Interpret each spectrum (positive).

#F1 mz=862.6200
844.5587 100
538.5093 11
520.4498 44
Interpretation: Composition C46H88NO13+; not identified further. This scan alone may not settle the call. Some main peaks are unassigned, so the spectrum may be mixed. RT 1078 s.

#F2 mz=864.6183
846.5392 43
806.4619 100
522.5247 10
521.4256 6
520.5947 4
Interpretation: Ion formula probably C46H88NO13+. The selected precursor is its M+2 isotope peak. RT 1080 s.

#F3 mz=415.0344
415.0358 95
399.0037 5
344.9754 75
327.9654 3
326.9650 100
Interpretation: Likely inorganic or metal-containing ion. Confidence 0.80. RT 1102 s.

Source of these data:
Species: Homo sapiens
Mass spectrometer: LTQ Velos ETD
Study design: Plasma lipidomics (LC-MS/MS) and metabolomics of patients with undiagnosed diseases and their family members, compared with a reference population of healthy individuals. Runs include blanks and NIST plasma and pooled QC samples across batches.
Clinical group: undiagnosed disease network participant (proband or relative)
Material: blood plasma
Method: LC-MS/MS lipidomics, positive mode
Title: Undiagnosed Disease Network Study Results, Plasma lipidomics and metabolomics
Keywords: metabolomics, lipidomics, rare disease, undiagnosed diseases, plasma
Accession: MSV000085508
